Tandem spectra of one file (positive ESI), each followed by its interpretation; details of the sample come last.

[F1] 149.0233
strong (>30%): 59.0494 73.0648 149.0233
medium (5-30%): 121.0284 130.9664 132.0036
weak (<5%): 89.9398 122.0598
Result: Ion formula probably C8H5O3+. Possibly formed in the source. Some main peaks are unassigned, so the spectrum may be mixed. It comes off at 3.4 min.

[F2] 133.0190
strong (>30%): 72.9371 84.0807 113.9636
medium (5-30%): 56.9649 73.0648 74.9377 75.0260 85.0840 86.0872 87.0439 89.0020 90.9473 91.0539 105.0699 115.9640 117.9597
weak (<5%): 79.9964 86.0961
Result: By mass alone: 87.0439 C4H7O2+. It comes off at 3.4 min.

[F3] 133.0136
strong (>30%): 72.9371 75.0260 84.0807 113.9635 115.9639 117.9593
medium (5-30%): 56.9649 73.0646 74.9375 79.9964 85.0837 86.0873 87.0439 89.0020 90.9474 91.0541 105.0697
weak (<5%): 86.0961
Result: Not annotated. It comes off at 3.4 min.

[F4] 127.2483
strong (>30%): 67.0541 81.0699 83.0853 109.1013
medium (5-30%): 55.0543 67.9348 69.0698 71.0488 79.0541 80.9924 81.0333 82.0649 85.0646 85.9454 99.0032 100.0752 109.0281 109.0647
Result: Unknown. It comes off at 3.4 min.

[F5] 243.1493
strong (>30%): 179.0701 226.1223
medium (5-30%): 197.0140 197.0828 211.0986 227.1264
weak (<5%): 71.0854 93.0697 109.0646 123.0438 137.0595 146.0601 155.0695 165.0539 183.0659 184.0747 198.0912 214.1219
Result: [M+H]+ of C15H18N2O; best candidate, uncertain: Huperzine A, CC=C1C2C=C(C)CC1(N)c1ccc(O)nc1C2. It comes off at 3.4 min.
Annotated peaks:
- 226.1223 C15H16NO+ loss of NH3
- 198.0912 C13H12NO+ loss of C2H7N
- 197.0828 C13H11NO+•
- 184.0747 C12H10NO+ loss of C3H9N
- 146.0601 C9H8NO+ loss of C6H11N
- 109.0646 C7H9O+ loss of C8H10N2
- 71.0854 C5H11+ loss of C10H8N2O
Ranked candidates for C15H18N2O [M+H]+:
- Huperzine A, CC=C1C2C=C(C)CC1(N)c1ccc(O)nc1C2: 61%
- Huperzine C, C=CC1C2C=C(C)CC1(N)c1ccc(O)nc1C2: 12%
- Selagine, CC=C1C2CC(C)=CC1(N)c1ccc(=O)[nH]c1C2: 9%
- something else: 18%

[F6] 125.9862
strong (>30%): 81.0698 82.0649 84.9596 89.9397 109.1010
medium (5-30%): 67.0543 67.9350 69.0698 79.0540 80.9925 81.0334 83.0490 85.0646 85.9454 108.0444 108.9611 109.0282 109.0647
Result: No annotation. It comes off at 3.5 min.

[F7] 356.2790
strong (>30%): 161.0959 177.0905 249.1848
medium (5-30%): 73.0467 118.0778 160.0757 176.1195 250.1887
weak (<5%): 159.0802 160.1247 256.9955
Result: [M+NH4]+ of C20H34O4; best candidate, uncertain: 1,4-bis(2-tert-butylperoxypropan-2-yl)benzene, CC(C)(C)OOC(C)(C)c1ccc(C(C)(C)OOC(C)(C)C)cc1. It comes off at 3.5 min.
Annotated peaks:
- 177.0905 C11H13O2+ loss of C9H25NO2
- 176.1195 C12H16O+•
- 161.0959 C11H13O+ loss of C9H25NO3
- 160.0757 C10H10NO+ loss of C10H28O3
- 118.0778 C9H10+•
Ranked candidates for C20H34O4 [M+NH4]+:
- 1,4-bis(2-tert-butylperoxypropan-2-yl)benzene, CC(C)(C)OOC(C)(C)c1ccc(C(C)(C)OOC(C)(C)C)cc1: 57%
- something else: 43%

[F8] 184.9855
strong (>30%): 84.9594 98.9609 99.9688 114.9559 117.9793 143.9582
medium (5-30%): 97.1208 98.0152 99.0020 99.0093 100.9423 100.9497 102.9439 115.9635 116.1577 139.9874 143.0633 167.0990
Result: Likely inorganic or metal-containing ion. It comes off at 3.5 min.

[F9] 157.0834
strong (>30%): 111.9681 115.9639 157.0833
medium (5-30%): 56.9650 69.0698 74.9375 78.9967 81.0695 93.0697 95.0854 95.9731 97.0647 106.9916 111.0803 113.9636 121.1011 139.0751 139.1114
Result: Ion formula probably C6H14NaO3+. This scan alone may not settle the call. Some main peaks are unassigned, so the spectrum may be mixed. It comes off at 3.5 min.

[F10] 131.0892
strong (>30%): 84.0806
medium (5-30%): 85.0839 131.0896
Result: Ion C6H12NO2+, likely [M+H]+ of C6H11NO2; structure open. The selected precursor is its M+1 isotope peak. It comes off at 3.5 min.

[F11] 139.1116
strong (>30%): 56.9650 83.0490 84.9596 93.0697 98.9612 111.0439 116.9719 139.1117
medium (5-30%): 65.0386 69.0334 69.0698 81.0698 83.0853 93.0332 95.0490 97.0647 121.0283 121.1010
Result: The ion is C9H15O+. Some main peaks are unassigned, so the spectrum may be mixed. It comes off at 3.5 min.

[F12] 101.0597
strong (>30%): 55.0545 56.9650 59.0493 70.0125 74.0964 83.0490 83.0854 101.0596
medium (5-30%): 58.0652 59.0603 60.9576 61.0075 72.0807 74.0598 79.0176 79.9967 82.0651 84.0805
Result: Losses from the precursor: H2O to 83.0490, C2H2O to 59.0493, CH2O2 to 55.0545. By mass alone: 83.0490 C5H7O+, 59.0603 C2H7N2+, 59.0493 C3H7O+, 55.0545 C4H7+. It comes off at 3.5 min.

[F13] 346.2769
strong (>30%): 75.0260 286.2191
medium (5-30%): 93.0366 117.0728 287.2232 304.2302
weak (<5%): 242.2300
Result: Tentative formulas, best first: C19H40NO2S+ (score 0.25, explains 77%). Losses from the precursor: C3H6 to 304.2302. It comes off at 3.5 min.

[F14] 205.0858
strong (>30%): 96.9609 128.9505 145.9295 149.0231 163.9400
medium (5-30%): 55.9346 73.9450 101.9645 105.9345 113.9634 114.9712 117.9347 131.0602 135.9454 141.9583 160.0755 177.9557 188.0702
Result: Tentatively Monobutyl phthalate, CCCCOC(=O)c1ccccc1C(=O)O or a related isomer (C12H14O4, [M+H-H2O]+). Some main peaks are unassigned, so the spectrum may be mixed. It comes off at 3.5 min.

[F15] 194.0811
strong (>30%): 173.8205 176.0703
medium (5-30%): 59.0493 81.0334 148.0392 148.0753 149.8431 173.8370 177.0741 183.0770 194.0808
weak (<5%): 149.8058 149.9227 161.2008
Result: Ion C10H12NO3+, likely [M+H]+ of C10H11NO3; structure open. It comes off at 3.5 min.
Annotated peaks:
- 194.0808 C10H12NO3+ (precursor)
- 176.0703 C10H10NO2+ loss of H2O
- 148.0753 C9H10NO+ loss of CH2O2
- 148.0392 C8H6NO2+ loss of C2H6O
- 81.0334 C5H5O+ loss of C5H7NO2
- 59.0493 C3H7O+ loss of C7H5NO2

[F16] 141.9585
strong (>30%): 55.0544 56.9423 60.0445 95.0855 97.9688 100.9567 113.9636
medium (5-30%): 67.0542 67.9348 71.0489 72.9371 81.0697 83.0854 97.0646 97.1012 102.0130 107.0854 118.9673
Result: Probably not a sample metabolite as such: iron adduct ion, FeC3H4NO2+. It comes off at 3.5 min.

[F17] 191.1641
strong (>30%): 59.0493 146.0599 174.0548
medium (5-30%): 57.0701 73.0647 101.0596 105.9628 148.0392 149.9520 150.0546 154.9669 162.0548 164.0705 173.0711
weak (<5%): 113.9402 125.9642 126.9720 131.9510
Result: The ion is C10H23O3+. This scan alone may not settle the call. Some main peaks are unassigned, so the spectrum may be mixed. It comes off at 3.5 min.

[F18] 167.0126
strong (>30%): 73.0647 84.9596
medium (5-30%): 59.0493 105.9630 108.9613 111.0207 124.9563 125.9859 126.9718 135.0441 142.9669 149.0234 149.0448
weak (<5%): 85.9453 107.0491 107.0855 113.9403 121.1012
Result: By mass alone: 59.0493 C3H7O+. It comes off at 3.6 min.

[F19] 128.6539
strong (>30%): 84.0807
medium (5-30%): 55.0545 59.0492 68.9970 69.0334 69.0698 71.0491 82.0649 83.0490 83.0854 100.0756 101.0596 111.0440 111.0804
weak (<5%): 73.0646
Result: Unknown. It comes off at 3.6 min.

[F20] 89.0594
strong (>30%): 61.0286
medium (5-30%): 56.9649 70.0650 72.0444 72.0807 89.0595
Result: Losses from the precursor: C2H4 to 61.0286. By mass alone: 61.0286 C2H5O2+. It comes off at 3.6 min.

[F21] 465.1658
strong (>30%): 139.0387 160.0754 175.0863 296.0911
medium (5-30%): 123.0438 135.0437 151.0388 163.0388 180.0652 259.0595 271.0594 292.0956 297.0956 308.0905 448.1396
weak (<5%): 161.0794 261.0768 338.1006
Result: Ion formula probably C25H25N2O7+. It comes off at 3.6 min.
Annotated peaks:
- 448.1396 C25H22NO7+ loss of NH3
- 338.1006 C19H16NO5+ loss of C6H9NO2
- 308.0905 C18H14NO4+ loss of C7H11NO3
- 296.0911 C17H14NO4+ loss of C8H11NO3
- 292.0956 C18H14NO3+ loss of C7H11NO4
- 271.0594 C15H11O5+ loss of C10H14N2O2
- 259.0595 C14H11O5+
- 180.0652 C9H10NO3+
- 175.0863 C10H11N2O+
- 163.0388 C9H7O3+
- 160.0754 C10H10NO+
- 151.0388 C8H7O3+
- 139.0387 C7H7O3+
- 135.0437 C8H7O2+
- 123.0438 C7H7O2+

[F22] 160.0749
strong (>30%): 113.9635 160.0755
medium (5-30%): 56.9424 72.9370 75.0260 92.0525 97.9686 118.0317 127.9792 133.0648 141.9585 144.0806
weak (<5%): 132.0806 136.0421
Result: Ion formula probably C10H10NO+. This spectrum alone may not be enough to confirm it. Some main peaks are unassigned, so the spectrum may be mixed. It comes off at 3.6 min.

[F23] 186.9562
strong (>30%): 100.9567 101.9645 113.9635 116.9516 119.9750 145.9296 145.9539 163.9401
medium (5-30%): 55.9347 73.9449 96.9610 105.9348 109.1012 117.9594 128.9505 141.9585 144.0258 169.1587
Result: Likely inorganic or metal-containing ion. It comes off at 3.6 min.

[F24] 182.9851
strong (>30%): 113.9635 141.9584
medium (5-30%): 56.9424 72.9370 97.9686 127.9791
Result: Likely inorganic or metal-containing ion. It comes off at 3.6 min.

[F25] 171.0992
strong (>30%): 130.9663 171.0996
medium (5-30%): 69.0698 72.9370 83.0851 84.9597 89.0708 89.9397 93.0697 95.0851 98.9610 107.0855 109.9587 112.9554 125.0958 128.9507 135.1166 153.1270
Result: The ion is C7H16NaO3+. This ion alone may not settle the call. Some main peaks are unassigned, so the spectrum may be mixed. It comes off at 3.6 min.

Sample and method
Organisms in the study include: Aspergillaceae sp., Meruliaceae sp.
MS platform: Q Exactive Plus
Material: unwetted wood shavings
Extract: 50/50 methanol/water
Data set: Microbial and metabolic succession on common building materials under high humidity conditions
Keywords: metabolomics, built environment, wood
